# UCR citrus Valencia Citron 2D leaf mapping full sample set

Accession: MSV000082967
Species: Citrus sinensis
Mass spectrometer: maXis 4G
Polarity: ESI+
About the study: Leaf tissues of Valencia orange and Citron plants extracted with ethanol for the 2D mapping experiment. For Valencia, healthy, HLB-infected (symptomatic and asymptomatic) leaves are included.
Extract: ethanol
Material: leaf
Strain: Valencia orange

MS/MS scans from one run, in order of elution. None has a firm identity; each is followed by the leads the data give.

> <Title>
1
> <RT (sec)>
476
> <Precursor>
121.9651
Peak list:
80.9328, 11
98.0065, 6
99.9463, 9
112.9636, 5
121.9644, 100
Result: Likely inorganic or metal-containing ion. This scan alone may not settle the call. Estimated probability 0.77.

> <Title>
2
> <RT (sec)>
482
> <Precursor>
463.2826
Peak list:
83.0849, 7 C6H11+
93.0700, 7 C7H9+
98.9802, 12
123.1186, 10
127.0129, 7
127.1007, 6
135.1196, 12
156.0132, 8
175.1470, 9 C13H19+
179.9590, 8
183.0474, 19
289.2175, 6
327.1303, 7
331.9107, 11
332.1487, 12
337.2712, 100 C21H37O3+
338.2838, 13
373.9972, 7
377.1490, 7
384.9484, 7
414.1282, 8
445.2709, 8 C23H42O6P+
Result: [M+H]+ of C23H43O7P; probably CCCCCC=CCC=CCCCCCCCC(=O)OCC(O)COP(=O)(O)OCC or a near isomer. Class: Glycerophospholipids. Estimated probability 0.71.
Ranked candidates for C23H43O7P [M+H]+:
  CCCCCC=CCC=CCCCCCCCC(=O)OCC(O)COP(=O)(O)OCC (0.71)
  none of these (0.29)

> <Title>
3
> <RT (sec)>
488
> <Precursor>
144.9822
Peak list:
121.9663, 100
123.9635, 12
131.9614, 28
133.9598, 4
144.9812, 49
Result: Likely inorganic or metal-containing ion. Estimated probability 0.80.

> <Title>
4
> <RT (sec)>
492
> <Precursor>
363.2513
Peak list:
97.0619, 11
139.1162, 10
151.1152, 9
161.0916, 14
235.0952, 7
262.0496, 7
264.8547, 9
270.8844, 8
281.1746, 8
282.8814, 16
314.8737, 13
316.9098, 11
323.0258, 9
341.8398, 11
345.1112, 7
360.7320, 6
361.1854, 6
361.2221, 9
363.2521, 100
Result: Ion formula probably C22H35O4+. This scan alone may not settle the call.

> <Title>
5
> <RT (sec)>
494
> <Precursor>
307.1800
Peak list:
97.0568, 2
105.0678, 2
108.9858, 1
115.0539, 3 C9H7+
130.0340, 2
140.0028, 2
146.1093, 2
146.1267, 2
147.0572, 6
148.0569, 2
161.1329, 42 C12H17+
162.1370, 4
274.7058, 2
276.0517, 2
284.9402, 2
286.1044, 2
294.8792, 2
294.9232, 2
301.8923, 2
305.1107, 2
305.2527, 2
307.1800, 100 C20H23N2O+ precursor
Result: The ion is C20H23N2O+. This scan alone may not settle the call. Estimated probability 0.98.

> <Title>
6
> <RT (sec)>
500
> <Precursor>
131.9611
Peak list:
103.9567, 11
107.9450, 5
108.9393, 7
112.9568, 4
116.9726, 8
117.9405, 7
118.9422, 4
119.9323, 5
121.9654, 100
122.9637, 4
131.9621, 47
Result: Likely inorganic or metal-containing ion. Estimated probability 0.80.

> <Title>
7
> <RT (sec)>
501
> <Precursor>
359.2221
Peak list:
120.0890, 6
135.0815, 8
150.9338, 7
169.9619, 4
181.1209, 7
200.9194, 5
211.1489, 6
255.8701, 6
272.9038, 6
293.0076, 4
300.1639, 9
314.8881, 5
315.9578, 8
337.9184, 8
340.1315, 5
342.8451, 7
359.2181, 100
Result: Ion formula probably C20H32NaO4+. This ion alone may not settle the call.

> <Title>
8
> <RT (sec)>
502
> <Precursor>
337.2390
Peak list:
81.0702, 5 C6H9+
97.0977, 4
107.0869, 3
147.0797, 4 C10H11O+
148.9588, 5
169.0988, 3
177.1303, 8
199.1352, 9
205.1217, 9 C13H17O2+
217.1438, 6 C11H21O4+
223.1364, 9
224.1332, 5
249.9922, 3
255.1730, 3
273.1878, 6
274.1833, 9
290.2025, 3
291.1957, 100 C18H27O3+
292.1994, 33
319.2312, 26
320.2351, 10
337.2411, 4
Result: Ion formula probably C20H33O4+. Estimated probability 0.86.

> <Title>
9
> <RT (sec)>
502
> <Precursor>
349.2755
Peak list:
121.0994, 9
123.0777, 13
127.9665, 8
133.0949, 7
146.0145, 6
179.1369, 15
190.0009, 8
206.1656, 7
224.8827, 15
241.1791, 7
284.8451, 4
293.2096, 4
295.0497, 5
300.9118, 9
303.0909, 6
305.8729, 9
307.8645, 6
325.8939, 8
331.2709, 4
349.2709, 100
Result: The ion is C22H37O3+. This scan alone may not settle the call.

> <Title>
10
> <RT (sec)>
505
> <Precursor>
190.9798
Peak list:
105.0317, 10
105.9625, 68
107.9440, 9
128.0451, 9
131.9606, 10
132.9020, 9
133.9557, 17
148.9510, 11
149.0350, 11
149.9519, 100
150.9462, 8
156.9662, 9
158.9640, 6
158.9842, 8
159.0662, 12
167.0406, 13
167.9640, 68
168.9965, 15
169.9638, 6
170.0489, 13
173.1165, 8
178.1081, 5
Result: Likely inorganic or metal-containing ion. This scan alone may not settle the call. Estimated probability 0.78.

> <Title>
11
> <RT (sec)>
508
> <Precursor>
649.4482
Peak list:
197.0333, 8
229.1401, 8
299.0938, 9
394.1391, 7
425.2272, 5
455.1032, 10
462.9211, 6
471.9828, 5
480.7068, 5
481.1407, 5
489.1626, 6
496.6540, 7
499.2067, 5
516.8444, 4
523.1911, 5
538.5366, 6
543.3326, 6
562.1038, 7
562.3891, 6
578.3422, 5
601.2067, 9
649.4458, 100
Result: Ion formula probably C32H66NaO11+. This ion alone may not settle the call.

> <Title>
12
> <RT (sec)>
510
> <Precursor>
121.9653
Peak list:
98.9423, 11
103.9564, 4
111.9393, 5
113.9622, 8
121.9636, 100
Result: Likely inorganic or metal-containing ion. This scan alone may not settle the call. Estimated probability 0.73.

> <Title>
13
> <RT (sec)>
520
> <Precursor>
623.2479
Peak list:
430.2108, 13 C26H28N3O3+
434.1838, 13 C28H24N3O2+
446.1919, 11
448.1988, 21 C29H26N3O2+
474.1943, 12 C34H24N3+
475.2195, 12
489.2239, 12
490.2021, 13 C32H28NO4+
490.2200, 15 C29H32NO6+
492.5304, 12
500.1804, 12
503.2214, 12
507.2349, 13
517.2222, 12
521.2155, 13 C31H29N4O4+
529.2330, 12 C31H33N2O6+
545.2167, 29 C33H29N4O4+
573.2017, 20
595.2457, 12
605.2303, 22
606.2394, 33
623.2513, 100 C35H35N4O7+ precursor
Result: Ion formula probably C35H35N4O7+. This scan alone may not settle the call. Estimated probability 0.85.

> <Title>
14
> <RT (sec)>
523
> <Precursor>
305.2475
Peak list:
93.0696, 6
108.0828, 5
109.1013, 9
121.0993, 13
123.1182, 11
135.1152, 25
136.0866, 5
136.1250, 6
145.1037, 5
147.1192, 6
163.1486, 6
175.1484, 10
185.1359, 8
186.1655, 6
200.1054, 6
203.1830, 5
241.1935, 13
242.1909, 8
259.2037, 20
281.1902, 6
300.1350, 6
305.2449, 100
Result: The ion is C20H33O2+.

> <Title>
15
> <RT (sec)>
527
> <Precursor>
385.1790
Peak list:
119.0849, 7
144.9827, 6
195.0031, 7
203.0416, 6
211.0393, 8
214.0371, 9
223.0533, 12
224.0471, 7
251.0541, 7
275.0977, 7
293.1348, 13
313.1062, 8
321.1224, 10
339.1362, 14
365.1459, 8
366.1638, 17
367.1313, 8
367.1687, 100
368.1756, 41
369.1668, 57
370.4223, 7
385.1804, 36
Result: Neutral losses: H2O to 367.1687, C2H6O to 339.1362.

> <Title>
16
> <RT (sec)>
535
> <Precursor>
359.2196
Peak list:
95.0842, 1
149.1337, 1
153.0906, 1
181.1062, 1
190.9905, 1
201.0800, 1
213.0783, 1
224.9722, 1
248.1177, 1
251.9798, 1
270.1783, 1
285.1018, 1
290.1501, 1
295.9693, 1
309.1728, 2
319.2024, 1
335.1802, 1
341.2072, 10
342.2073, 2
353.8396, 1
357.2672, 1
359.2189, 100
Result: Likely formula C20H32O4 ([M+Na]+, ion C20H32NaO4+).

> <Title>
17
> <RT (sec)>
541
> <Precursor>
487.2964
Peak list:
108.0761, 12
121.9653, 10
148.9967, 8
149.0122, 9
177.0549, 14
235.0916, 8
263.0478, 50
264.0369, 15
281.0565, 10
319.1101, 57 C17H20O4P+
320.1247, 9
321.1172, 10
363.6953, 14
375.1339, 9
375.1707, 100 C21H28O4P+
376.1768, 20
412.9837, 8
420.2584, 8
428.1923, 9
431.2334, 67 C25H36O4P+
485.2847, 11
487.2977, 56 C29H44O4P+ precursor
Result: Likely formula C29H43O4P ([M+H]+, ion C29H44O4P+). This scan alone may not settle the call. Estimated probability 0.81.
Ranked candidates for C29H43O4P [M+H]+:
  CC(C)(C)c1cc2c(c(C(C)(C)C)c1)OP(=O)(O)Oc1c(cc(C(C)(C)C)cc1C(C)(C)C)C2 (0.33)
  none of these (0.67)

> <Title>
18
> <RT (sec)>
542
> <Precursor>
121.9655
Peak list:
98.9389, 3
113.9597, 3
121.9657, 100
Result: Likely inorganic or metal-containing ion. Estimated probability 0.80.

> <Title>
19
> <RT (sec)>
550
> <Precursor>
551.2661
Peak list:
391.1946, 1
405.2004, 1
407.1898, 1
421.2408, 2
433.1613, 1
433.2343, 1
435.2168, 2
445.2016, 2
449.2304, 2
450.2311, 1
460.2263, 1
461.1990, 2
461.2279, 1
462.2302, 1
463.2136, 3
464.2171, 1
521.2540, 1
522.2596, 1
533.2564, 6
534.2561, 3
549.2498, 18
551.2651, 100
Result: Neutral losses: H2O to 533.2564. Tentative formulas, best first: C27H44NaO8S+ (96% of fragment height).

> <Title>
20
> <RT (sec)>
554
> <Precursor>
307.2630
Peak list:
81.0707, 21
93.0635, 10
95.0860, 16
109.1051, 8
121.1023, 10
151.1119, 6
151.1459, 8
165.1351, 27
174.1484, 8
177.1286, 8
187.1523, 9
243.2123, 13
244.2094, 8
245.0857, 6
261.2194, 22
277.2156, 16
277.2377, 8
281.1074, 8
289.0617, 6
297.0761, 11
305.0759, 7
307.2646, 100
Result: Ion formula probably C20H35O2+.

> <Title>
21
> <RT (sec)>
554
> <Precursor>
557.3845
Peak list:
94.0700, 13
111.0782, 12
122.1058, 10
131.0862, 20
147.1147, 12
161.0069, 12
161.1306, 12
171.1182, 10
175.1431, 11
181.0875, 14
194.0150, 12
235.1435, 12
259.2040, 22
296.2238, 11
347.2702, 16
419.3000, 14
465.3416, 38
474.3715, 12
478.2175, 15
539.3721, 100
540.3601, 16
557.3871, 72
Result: Neutral losses: H2O to 539.3721.

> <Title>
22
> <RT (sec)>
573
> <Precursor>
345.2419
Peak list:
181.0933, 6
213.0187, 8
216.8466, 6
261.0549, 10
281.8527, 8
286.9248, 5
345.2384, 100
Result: Ion formula probably C20H34NaO3+. This ion alone may not settle the call.
